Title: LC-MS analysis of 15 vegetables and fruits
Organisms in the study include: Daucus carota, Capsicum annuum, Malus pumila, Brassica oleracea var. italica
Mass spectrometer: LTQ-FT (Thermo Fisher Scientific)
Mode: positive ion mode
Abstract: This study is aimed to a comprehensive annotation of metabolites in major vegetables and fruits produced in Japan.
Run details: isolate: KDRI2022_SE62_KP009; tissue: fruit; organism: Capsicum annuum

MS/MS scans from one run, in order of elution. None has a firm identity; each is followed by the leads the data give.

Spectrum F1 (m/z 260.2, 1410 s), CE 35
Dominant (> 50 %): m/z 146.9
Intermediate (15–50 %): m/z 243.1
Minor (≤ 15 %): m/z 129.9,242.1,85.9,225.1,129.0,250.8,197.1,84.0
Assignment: Ion formula probably C11H22N3O4+. The call may need more than this one scan.

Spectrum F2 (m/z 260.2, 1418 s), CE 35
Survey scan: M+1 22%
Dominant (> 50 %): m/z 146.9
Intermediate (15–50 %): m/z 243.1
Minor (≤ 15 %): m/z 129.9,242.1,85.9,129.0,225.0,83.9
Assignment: Ion formula probably C11H22N3O4+. The call may need more than this one scan.

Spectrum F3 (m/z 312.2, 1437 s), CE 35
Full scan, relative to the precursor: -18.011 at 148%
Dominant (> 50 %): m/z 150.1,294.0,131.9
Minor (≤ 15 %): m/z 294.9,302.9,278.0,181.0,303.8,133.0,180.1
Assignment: Ion formula probably C12H26NO8+. The call may need more than this one scan.

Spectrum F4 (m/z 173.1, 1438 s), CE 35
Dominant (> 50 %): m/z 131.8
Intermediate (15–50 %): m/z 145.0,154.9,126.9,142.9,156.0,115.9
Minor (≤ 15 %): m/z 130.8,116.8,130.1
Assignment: Ion formula probably C8H17N2O2+. The call may need more than this one scan.

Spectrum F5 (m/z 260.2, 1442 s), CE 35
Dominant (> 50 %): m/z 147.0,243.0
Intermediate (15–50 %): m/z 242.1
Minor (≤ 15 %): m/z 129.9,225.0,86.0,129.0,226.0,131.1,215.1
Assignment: Ion formula probably C11H22N3O4+. The call may need more than this one scan.

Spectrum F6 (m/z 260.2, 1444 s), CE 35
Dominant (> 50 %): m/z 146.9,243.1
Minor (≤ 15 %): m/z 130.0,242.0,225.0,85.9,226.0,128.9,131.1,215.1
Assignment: Ion formula probably C11H22N3O4+. The call may need more than this one scan.

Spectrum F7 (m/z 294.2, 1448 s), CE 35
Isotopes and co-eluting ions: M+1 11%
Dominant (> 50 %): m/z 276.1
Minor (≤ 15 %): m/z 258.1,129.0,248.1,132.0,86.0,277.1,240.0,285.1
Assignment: Ion formula probably C12H24NO7+. The call may need more than this one scan.

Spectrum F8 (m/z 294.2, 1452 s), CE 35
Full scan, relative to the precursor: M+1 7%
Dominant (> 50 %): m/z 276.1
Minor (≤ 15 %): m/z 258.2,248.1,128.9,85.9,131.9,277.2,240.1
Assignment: Ion formula probably C12H24NO7+. The call may need more than this one scan.

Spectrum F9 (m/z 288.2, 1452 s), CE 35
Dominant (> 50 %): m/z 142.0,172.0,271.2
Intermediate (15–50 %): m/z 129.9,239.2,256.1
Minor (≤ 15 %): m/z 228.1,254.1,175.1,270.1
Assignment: Ion formula probably C12H26N5O3+. The call may need more than this one scan.

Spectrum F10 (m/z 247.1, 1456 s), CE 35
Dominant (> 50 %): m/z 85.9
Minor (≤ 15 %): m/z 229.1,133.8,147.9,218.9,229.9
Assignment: Ion formula probably C10H19N2O5+. The call may need more than this one scan.

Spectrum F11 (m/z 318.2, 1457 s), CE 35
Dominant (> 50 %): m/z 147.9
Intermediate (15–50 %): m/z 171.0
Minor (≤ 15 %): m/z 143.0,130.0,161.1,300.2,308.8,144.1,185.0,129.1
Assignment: Ion formula probably C13H24N3O6+. The call may need more than this one scan.

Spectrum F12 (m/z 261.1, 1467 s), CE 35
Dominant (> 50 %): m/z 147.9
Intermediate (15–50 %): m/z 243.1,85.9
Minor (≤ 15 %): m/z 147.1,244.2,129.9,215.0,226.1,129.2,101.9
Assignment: Ion formula probably C11H21N2O5+. The call may need more than this one scan.

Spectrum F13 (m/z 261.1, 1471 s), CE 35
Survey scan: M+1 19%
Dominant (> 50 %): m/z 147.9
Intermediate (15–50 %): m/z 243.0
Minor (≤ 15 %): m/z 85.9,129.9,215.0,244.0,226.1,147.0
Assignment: Ion formula probably C11H21N2O5+. The call may need more than this one scan.

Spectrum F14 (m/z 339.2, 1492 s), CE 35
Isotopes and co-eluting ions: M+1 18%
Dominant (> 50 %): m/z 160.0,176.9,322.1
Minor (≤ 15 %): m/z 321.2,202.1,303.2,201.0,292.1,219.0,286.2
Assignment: Ion formula probably C16H23N2O6+. The call may need more than this one scan.

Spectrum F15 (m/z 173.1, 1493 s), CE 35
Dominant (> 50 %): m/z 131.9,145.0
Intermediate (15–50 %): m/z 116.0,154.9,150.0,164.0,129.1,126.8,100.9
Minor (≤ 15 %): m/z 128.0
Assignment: Ion formula probably C8H17N2O2+. The call may need more than this one scan.
